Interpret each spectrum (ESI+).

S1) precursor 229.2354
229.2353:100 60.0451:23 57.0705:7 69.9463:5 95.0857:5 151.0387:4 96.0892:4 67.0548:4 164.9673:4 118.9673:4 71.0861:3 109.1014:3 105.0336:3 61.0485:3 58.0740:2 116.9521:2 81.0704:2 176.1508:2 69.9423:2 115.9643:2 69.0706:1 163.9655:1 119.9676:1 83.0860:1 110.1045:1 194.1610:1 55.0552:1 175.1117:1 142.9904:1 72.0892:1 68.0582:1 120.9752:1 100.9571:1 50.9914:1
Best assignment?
The ion is C14H30NO+. The selected precursor is its M+1 isotope peak. Retention time: 7.8 min.

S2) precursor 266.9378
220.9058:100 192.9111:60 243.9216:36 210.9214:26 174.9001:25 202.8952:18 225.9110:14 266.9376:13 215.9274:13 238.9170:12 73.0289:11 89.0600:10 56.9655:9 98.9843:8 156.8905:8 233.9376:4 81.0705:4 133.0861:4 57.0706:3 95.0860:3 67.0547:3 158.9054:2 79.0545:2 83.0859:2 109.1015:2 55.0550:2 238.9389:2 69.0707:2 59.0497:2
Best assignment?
Likely inorganic or metal-containing ion. Retention time: 7.9 min.

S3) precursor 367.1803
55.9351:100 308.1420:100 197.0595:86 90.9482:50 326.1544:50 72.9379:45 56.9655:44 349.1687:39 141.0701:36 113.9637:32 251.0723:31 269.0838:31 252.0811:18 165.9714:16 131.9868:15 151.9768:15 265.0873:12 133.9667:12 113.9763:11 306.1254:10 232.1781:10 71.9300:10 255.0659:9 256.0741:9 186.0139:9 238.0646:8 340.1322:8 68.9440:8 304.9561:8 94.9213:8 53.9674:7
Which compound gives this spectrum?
Reads as iron adduct ion (FeC18H33NO3+). Retention time: 8.0 min.

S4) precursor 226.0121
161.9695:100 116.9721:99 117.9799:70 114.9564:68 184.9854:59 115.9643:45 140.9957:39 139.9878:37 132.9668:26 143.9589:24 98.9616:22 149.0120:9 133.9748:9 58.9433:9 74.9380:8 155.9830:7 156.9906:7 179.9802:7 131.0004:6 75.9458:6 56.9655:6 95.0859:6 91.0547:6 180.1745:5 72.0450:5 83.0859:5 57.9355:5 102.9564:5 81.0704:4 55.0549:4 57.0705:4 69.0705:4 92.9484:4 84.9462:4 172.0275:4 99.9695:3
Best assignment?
Likely inorganic or metal-containing ion. Retention time: 8.0 min.

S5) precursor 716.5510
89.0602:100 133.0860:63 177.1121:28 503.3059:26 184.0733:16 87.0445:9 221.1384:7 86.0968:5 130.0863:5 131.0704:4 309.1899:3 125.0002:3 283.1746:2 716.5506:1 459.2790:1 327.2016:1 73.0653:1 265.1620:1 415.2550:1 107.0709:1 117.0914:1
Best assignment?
Ion C36H78NO12+, likely [M+NH4]+ of C36H74O12; structure open. Likely class: Organooxygen compounds. Retention time: 8.0 min.
Peaks: 716.5506: C36H78NO12+ precursor; 503.3059: C22H47O12+; 221.1384: C10H21O5+; 184.0733: C9H12O4+•; 177.1121: C8H17O4+; 133.0860: C6H13O3+; 89.0602: C4H9O2+; 87.0445: C4H7O2+
Possible structures for C36H74O12 [M+NH4]+ (probability): CCCCCCCCCCCCCCOCCOCCOCCOCCOCCOCCOCCOCCOCCOCCOCCO: 46%; something else: 54%

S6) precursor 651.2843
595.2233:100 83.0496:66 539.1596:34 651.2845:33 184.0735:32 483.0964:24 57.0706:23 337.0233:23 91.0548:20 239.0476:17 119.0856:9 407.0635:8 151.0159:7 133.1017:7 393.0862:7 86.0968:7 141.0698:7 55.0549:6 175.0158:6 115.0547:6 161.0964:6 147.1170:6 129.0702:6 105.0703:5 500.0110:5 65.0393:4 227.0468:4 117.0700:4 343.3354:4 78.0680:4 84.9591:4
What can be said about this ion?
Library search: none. Candidate ion formulas, none certain: C40H40N2NaO5+ (100% of fragment height). Precursor loses C4H8 to 595.2233. By mass alone: 147.1170 C11H15+, 141.0698 C11H9+, 133.1017 C10H13+, 129.0702 C10H9+, 119.0856 C9H11+, 115.0547 C9H7+, 105.0703 C8H9+, 91.0548 C7H7+, 86.0968 C5H12N+, 83.0496 C5H7O+, 57.0706 C4H9+, 55.0549 C4H7+. Retention time: 8.0 min.

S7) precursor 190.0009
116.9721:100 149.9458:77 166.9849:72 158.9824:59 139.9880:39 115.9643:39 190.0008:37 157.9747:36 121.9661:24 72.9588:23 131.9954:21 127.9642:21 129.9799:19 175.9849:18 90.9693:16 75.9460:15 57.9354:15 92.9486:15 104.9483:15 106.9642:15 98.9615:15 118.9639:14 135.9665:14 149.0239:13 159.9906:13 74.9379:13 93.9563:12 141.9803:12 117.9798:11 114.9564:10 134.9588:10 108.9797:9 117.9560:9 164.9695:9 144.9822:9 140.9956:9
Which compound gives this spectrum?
Likely inorganic or metal-containing ion. Retention time: 8.0 min.

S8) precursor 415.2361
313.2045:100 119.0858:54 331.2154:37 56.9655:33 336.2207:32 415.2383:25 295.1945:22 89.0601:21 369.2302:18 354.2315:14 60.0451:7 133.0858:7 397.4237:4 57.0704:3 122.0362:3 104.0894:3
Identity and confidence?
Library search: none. No formula scored well. By mass alone: 119.0858 C9H11+, 89.0601 C4H9O2+, 60.0451 C2H6NO+. Retention time: 8.0 min.

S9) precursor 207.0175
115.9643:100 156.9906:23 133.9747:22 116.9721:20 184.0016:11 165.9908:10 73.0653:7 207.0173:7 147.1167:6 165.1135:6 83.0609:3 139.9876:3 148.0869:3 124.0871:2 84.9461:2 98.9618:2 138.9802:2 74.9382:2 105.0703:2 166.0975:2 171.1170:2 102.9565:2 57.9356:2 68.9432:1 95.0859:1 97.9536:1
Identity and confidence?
Likely inorganic or metal-containing ion. Retention time: 8.0 min.

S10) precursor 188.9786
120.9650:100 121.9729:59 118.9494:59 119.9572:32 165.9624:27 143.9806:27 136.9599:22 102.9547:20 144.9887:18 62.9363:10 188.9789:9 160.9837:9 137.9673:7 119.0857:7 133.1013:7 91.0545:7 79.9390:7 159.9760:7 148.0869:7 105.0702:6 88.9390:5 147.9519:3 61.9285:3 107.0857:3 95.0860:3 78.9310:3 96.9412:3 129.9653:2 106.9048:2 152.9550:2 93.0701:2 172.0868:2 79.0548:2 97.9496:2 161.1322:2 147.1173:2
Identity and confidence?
Likely inorganic or metal-containing ion. Retention time: 8.1 min.

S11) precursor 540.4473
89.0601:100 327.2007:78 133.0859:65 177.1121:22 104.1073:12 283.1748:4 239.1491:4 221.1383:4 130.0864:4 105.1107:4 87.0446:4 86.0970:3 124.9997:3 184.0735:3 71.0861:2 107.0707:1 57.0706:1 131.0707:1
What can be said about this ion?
[M+NH4]+ of C28H58O8; a weak lead is CCCCCCCCCCCCCCOCCOCCOCCOCCOCCOCCOCCO or something close to it. Likely class: Organooxygen compounds. Retention time: 8.1 min.
Peaks: 327.2007: C14H31O8+; 283.1748: C12H27O7+; 239.1491: C10H23O6+
Possible structures for C28H58O8 [M+NH4]+ (probability): CCCCCCCCCCCCCCOCCOCCOCCOCCOCCOCCOCCO: 60%; something else: 40%

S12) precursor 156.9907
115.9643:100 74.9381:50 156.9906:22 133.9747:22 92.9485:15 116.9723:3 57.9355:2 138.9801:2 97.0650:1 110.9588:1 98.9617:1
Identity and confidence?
Likely inorganic or metal-containing ion. Retention time: 8.1 min.

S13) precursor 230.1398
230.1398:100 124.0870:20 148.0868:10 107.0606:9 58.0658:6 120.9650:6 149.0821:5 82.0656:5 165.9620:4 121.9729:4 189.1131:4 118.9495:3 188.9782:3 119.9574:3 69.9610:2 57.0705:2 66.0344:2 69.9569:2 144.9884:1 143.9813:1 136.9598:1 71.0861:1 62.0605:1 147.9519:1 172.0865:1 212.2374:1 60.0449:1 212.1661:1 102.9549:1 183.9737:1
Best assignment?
Ion formula probably C12H16N5+. Retention time: 8.1 min.
Peaks: 230.1398: C12H16N5+ precursor; 189.1131: C10H13N4+ loss of C2H3N; 149.0821: C7H9N4+ loss of C5H7N; 148.0868: C8H10N3+ loss of C4H6N2; 124.0870: C6H10N3+ loss of C6H6N2; 107.0606: C6H7N2+ loss of C6H9N3; 82.0656: C5H8N+ loss of C7H8N4; 71.0861: C5H11+ loss of C7H5N5; 66.0344: C4H4N+ loss of C8H12N4; 58.0658: C3H8N+ loss of C9H8N4; 57.0705: C4H9+ loss of C8H7N5

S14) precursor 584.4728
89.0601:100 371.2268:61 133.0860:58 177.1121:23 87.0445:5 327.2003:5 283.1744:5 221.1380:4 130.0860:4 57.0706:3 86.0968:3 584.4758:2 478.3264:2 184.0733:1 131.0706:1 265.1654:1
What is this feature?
[M+NH4]+ of C30H62O9; a weak lead is CCCCCCCCCCCCCCOCCOCCOCCOCCOCCOCCOCCOCCO or something close to it. Likely class: Organooxygen compounds. Retention time: 8.1 min.
Peaks: 584.4758: C30H66NO9+ precursor; 371.2268: C16H35O9+; 177.1121: C8H17O4+; 133.0860: C6H13O3+; 89.0601: C4H9O2+; 87.0445: C4H7O2+
Possible structures for C30H62O9 [M+NH4]+ (probability): CCCCCCCCCCCCCCOCCOCCOCCOCCOCCOCCOCCOCCO: 59%; something else: 41%

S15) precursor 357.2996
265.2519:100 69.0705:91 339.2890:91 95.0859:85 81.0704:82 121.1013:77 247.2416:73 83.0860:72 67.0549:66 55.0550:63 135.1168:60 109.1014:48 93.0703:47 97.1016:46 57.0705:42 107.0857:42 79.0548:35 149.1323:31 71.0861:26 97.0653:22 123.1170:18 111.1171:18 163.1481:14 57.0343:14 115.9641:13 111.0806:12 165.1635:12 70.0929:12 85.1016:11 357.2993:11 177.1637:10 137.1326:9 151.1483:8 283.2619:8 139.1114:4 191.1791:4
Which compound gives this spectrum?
The ion is C21H41O4+. Likely class: Glycerolipids. Retention time: 8.1 min.
Peaks: 357.2993: C21H41O4+ precursor; 339.2890: C21H39O3+ loss of H2O; 247.2416: C18H31+ loss of C3H10O4; 177.1637: C13H21+ loss of C8H20O4; 165.1635: C12H21+ loss of C9H20O4; 163.1481: C12H19+ loss of C9H22O4; 151.1483: C11H19+; 149.1323: C11H17+; 137.1326: C10H17+; 135.1168: C10H15+; 123.1170: C9H15+; 121.1013: C9H13+; 111.1171: C8H15+; 111.0806: C7H11O+; 109.1014: C8H13+; 107.0857: C8H11+; 97.1016: C7H13+; 97.0653: C6H9O+; 95.0859: C7H11+; 93.0703: C7H9+; 85.1016: C6H13+; 83.0860: C6H11+; 81.0704: C6H9+; 79.0548: C6H7+; 71.0861: C5H11+; 69.0705: C5H9+; 67.0549: C5H7+; 57.0705: C4H9+; 57.0343: C3H5O+; 55.0550: C4H7+

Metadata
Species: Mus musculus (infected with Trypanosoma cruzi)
MS platform: Q Exactive
Study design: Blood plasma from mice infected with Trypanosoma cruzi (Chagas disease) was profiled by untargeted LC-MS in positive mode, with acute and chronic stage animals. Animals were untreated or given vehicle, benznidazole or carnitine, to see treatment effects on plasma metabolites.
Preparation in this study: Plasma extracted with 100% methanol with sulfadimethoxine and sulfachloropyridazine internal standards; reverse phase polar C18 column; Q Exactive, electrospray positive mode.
Health: chronic Chagas disease
Method: polar C18, positive mode, Q Exactive
Extract: methanol (100%)
Latitude and longitude as deposited: 35.19 N, 97.44 W
Material: blood plasma
Treatment: untreated
Data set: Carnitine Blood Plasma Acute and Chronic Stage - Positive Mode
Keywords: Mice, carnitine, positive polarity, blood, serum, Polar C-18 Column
